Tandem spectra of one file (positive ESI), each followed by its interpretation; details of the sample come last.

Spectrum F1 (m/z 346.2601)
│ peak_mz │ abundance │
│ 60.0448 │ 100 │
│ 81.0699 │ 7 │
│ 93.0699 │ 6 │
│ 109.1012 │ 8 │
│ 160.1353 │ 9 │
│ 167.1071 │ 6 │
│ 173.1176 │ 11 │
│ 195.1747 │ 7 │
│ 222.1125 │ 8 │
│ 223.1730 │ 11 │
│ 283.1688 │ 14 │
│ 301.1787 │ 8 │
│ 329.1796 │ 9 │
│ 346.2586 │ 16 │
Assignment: Ion formula probably C18H36NO5+. This scan alone may not settle the call. Eluted at 3.3 min.
Peaks: 346.2586 C18H36NO5+ precursor | 195.1747 C13H23O+ | 173.1176 C9H17O3+ | 167.1071 C10H15O2+ | 109.1012 C8H13+ | 93.0699 C7H9+ | 81.0699 C6H9+ | 60.0448 C2H6NO+

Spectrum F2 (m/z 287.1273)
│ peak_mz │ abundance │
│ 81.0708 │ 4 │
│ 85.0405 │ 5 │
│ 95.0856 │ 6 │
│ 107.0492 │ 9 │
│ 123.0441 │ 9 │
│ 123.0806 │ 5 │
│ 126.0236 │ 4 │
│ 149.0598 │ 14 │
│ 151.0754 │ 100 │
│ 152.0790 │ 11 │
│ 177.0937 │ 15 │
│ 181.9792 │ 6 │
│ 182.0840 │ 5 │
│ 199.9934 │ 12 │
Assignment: Ion formula probably C17H19O4+. This scan alone may not settle the call. Eluted at 3.3 min.
Possible structures for C17H18O4 [M+H]+ (probability): 3-(2,4-dimethoxyphenyl)chroman-7-ol, COc1ccc(C2COc3cc(O)ccc3C2)c(OC)c1 0.28 | COc1ccc(C2Oc3ccc(O)cc3C2C)cc1OC 0.06 | Tupichinol A, COc1ccc2c(c1C)OC(c1ccc(O)cc1)C(O)C2 0.03 | not listed 0.63
Peaks: 151.0754 C9H11O2+ | 149.0598 C9H9O2+ | 123.0806 C8H11O+ | 123.0441 C7H7O2+ | 107.0492 C7H7O+ | 95.0856 C7H11+

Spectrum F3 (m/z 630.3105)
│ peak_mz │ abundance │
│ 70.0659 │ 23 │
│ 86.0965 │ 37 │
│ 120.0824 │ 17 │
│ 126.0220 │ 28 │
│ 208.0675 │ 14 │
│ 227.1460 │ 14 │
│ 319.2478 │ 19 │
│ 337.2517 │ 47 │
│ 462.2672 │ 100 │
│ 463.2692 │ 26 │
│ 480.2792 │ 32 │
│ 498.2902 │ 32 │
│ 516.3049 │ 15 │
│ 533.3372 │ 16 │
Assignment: Ion formula probably C26H52N3O10S2+. Another ion of the same compound would help confirm this. Eluted at 3.6 min.
Peaks: 498.2902 C23H48NO6S2+ | 462.2672 C22H40NO9+ | 227.1460 C13H23OS+ | 208.0675 C10H12N2OS+• | 126.0220 C2H8NO3S+ | 86.0965 C5H12N+ | 70.0659 C4H8N+

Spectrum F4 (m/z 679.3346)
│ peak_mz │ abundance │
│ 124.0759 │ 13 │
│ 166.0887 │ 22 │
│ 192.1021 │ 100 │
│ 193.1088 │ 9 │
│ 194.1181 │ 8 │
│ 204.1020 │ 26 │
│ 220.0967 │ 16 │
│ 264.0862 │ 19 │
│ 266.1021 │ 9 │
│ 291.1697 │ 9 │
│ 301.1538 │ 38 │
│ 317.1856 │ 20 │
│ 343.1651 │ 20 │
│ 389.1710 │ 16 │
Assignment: No confident match or formula. Eluted at 3.7 min.

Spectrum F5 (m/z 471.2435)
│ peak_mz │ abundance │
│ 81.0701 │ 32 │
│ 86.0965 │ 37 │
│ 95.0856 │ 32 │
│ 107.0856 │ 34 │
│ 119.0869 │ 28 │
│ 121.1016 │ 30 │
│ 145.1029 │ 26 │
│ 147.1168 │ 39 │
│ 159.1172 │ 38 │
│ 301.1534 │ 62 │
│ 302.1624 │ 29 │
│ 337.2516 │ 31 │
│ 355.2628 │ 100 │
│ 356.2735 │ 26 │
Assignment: By mass alone: 159.1172 C12H15+, 147.1168 C11H15+, 121.1016 C9H13+, 107.0856 C8H11+, 95.0856 C7H11+, 86.0965 C5H12N+, 81.0701 C6H9+. Possible markers: 86.0965 (leucine or isoleucine immonium). Eluted at 3.8 min.

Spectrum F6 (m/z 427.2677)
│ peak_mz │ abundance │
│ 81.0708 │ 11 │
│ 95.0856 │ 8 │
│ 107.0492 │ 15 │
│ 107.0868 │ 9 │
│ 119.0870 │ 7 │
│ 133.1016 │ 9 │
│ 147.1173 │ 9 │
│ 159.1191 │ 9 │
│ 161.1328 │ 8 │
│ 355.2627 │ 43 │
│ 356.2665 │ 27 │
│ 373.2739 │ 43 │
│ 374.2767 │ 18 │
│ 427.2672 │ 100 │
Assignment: By mass alone: 161.1328 C12H17+, 147.1173 C11H15+, 133.1016 C10H13+, 95.0856 C7H11+, 81.0708 C6H9+. Eluted at 3.8 min.

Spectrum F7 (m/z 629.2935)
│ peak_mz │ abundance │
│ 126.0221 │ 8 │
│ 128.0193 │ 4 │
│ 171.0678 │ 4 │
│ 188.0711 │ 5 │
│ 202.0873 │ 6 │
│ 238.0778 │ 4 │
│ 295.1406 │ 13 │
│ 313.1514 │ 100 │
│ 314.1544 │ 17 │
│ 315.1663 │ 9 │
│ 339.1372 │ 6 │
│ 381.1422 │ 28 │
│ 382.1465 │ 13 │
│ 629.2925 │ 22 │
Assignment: Likely formula C33H42N4O7 ([M+Na]+, ion C33H42N4NaO7+). Eluted at 3.9 min.
Peaks: 629.2925 C33H42N4NaO7+ precursor | 202.0873 C12H12NO2+ | 188.0711 C11H10NO2+ | 128.0193 CH6NO6+

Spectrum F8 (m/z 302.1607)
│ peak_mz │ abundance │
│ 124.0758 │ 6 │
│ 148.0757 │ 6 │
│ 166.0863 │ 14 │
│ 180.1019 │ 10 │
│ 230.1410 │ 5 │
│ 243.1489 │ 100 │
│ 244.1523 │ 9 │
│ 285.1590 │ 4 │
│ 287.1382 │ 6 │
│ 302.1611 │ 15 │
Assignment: No annotation. Eluted at 4.0 min.

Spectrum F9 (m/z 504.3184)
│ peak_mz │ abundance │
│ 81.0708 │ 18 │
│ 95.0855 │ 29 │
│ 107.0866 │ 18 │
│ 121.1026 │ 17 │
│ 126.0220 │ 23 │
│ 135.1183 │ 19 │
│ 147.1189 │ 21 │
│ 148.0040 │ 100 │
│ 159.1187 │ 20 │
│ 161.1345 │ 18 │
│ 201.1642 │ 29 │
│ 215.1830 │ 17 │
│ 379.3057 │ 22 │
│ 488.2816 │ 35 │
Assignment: By mass alone: 107.0866 C8H11+, 95.0855 C7H11+, 81.0708 C6H9+. Eluted at 4.7 min.

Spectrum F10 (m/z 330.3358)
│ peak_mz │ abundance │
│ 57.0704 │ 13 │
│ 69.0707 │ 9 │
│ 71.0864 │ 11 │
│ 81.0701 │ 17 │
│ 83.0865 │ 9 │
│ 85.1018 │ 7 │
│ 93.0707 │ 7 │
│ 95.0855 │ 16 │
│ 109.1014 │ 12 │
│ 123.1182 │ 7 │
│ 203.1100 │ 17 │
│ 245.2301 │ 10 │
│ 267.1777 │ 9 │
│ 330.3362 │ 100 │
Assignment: By mass alone: 109.1014 C8H13+, 95.0855 C7H11+, 93.0707 C7H9+, 85.1018 C6H13+, 83.0865 C6H11+, 81.0701 C6H9+, 71.0864 C5H11+, 69.0707 C5H9+, 57.0704 C4H9+. Eluted at 5.2 min.

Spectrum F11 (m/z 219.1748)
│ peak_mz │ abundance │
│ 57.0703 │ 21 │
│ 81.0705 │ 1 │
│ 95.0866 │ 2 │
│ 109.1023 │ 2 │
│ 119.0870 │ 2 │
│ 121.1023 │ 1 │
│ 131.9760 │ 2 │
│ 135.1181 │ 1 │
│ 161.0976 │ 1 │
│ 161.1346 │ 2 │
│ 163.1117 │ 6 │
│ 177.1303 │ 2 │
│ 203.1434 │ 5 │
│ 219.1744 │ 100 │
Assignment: Tentatively 3,5-Di-tert-butyl-4-hydroxybenzyl alcohol, CC(C)(C)c1cc(CO)cc(C(C)(C)C)c1O (C15H24O2, [M+H-H2O]+). Eluted at 5.4 min.
Possible structures (probability): 3,5-Di-tert-butyl-4-hydroxybenzyl alcohol, CC(C)(C)c1cc(CO)cc(C(C)(C)C)c1O as [M+H-H2O]+ 0.51 | C=C1C=C(C(C)(C)C)C(=O)C(C(C)(C)C)=C1 as [M+H]+ 0.05 | not listed 0.44
Peaks: 219.1744 C15H23O+ precursor | 203.1434 C14H19O+ | 163.1117 C11H15O+ | 121.1023 C9H13+ | 109.1023 C8H13+ | 95.0866 C7H11+ | 81.0705 C6H9+ | 57.0703 C4H9+

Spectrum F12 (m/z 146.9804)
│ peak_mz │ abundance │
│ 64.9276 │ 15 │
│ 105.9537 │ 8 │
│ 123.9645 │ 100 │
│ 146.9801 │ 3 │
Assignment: Likely magnesium adduct ion: MgC2H4N2O2Cl+. Eluted at 5.5 min.

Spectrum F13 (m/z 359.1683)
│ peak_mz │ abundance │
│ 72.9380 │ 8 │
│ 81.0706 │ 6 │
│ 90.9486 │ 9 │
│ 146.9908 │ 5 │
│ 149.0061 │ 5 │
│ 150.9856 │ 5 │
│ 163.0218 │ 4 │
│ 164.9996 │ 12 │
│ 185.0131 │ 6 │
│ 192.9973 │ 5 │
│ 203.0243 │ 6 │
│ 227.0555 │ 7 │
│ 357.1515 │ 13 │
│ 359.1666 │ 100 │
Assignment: Likely iron adduct ion: FeC17H34NOCl+. This scan alone may not settle the call. Eluted at 5.7 min.

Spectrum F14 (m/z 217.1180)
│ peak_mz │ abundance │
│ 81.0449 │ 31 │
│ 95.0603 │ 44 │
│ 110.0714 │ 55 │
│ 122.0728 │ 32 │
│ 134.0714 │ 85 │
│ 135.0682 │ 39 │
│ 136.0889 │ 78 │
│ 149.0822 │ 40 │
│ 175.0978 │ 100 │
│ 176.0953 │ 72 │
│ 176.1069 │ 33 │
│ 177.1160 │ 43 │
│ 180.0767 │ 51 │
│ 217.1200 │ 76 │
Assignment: Ion formula probably C10H13N6+. The call may need more than this one scan. Eluted at 5.8 min.
Peaks: 217.1200 C10H13N6+ precursor | 176.1069 C9H12N4+• | 175.0978 C9H11N4+ | 149.0822 C7H9N4+ | 134.0714 C7H8N3+ | 110.0714 C5H8N3+ | 95.0603 C5H7N2+ | 81.0449 C4H5N2+

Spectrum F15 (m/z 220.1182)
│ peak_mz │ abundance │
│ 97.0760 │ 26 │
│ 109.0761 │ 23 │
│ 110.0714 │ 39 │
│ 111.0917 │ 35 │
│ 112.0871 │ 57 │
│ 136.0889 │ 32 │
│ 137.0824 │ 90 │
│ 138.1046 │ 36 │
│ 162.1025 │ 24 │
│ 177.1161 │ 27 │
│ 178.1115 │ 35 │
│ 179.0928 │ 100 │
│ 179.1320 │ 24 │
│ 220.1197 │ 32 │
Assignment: Ion formula probably C10H14N5O+. Eluted at 6.7 min.
Peaks: 220.1197 C10H14N5O+ precursor | 179.0928 C8H11N4O+ | 162.1025 C9H12N3+ | 137.0824 C6H9N4+ | 112.0871 C5H10N3+ | 111.0917 C6H11N2+ | 110.0714 C5H8N3+ | 109.0761 C6H9N2+ | 97.0760 C5H9N2+

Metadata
Organism or sample type: Mus musculus
Acquired on: Q-Exactive
Preparation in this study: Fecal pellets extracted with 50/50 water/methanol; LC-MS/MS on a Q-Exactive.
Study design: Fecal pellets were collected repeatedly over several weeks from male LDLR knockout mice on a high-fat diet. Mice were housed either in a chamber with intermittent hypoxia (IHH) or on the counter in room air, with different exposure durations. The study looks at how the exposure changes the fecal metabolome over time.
Dose: 8 weeks
Genotype: LDLR knockout
Extract: 50/50 water/methanol
Medium: high-fat diet
Material: feces
Cage: 1
Latitude and longitude as deposited: 32.84 N, 117.26 W
Treatment: intermittent hypoxia (IHH)
Setting: In chamber
Time: collection 16
Title: Mouse Fecal Metabolites
